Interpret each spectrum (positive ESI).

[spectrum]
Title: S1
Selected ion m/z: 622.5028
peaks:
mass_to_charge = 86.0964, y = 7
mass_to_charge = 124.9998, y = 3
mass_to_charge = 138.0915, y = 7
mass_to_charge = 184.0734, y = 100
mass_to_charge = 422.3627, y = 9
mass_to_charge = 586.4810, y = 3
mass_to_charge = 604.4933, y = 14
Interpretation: Mass differences fit H2O to 604.4933. Fragments with one fitting formula: 138.0915 C8H12NO+, 86.0964 C5H12N+. Formula: undetermined. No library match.

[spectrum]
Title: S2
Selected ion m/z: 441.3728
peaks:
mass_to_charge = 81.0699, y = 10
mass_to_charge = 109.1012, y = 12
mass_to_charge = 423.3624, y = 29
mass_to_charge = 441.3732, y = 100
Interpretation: Likely formula C30H48O2 ([M+H]+, ion C30H49O2+).
Candidates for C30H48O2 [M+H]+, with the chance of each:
Kulinone, CC(C)=CCCC(C)C1C(O)CC2(C)C3=CCC4C(C)(C)C(=O)CCC4(C)C3CCC12C 11%
4,4-dimethyl-14a-formyl-5a-cholesta-8,24-dien-3b-ol, CC(C)=CCCC(C)C1CCC2(C=O)C3=C(CCC12C)C1(C)CCC(O)C(C)(C)C1CC3 7%
something else 82%
Annotated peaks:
81.0699 C6H9+
109.1012 C8H13+
423.3624 C30H47O+ (loss of H2O)
441.3732 C30H49O2+ (precursor)

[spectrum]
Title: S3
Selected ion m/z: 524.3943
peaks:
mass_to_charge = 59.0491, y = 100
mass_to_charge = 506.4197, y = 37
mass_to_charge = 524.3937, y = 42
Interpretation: Tentative composition C30H54NO6+. This scan alone may not settle the call.
Annotated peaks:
59.0491 C3H7O+
524.3937 C30H54NO6+ (precursor)

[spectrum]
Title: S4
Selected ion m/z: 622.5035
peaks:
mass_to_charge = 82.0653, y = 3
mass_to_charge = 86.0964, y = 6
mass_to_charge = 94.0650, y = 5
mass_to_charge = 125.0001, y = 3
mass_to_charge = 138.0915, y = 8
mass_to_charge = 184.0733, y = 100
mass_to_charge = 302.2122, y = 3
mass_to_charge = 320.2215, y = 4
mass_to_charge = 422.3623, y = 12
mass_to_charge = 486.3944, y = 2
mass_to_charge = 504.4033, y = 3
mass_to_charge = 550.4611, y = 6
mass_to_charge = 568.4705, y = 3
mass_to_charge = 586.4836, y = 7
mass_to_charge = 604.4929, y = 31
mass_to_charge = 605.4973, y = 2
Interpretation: Mass differences fit H2O to 604.4929. Fragments with one fitting formula: 138.0915 C8H12NO+, 86.0964 C5H12N+. Formula: undetermined. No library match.

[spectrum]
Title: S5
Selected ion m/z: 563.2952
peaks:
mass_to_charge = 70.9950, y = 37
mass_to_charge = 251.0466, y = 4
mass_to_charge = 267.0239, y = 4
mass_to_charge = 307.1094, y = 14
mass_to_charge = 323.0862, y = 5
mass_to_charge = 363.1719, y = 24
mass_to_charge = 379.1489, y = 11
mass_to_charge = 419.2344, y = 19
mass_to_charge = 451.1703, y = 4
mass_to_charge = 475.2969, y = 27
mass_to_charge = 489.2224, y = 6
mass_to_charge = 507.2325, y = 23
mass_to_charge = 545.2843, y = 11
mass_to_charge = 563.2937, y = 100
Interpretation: Mass differences fit H2O to 545.2843, C4H8 to 507.2325. Formula: undetermined. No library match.

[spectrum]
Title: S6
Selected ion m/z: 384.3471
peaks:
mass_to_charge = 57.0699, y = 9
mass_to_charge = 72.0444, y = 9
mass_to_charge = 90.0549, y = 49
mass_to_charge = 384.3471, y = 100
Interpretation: Likely formula C23H45NO3 ([M+H]+, ion C23H46NO3+). Likely class: Carboxylic acids and derivatives.
Candidates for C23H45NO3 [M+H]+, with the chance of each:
3-(icosanoylamino)propanoic acid, CCCCCCCCCCCCCCCCCCCC(=O)NCCC(=O)O (in silico) 11%
something else 89%
Annotated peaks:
57.0699 C4H9+
72.0444 C3H6NO+
90.0549 C3H8NO2+
384.3471 C23H46NO3+ (precursor)

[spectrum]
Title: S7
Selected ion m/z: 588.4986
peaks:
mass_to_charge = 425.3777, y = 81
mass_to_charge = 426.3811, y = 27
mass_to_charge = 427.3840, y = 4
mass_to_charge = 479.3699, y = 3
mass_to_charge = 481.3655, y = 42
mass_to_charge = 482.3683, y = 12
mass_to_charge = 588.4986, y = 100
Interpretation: Tentative composition C37H66NO4+.
Annotated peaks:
425.3777 C30H49O+
588.4986 C37H66NO4+ (precursor)

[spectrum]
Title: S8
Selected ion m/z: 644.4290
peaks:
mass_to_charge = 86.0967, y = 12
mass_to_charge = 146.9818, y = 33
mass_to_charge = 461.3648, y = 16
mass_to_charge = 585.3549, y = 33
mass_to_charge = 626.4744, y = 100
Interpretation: Mass differences fit C3H9N to 585.3549. Fragments with one fitting formula: 86.0967 C5H12N+. Formula: undetermined. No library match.
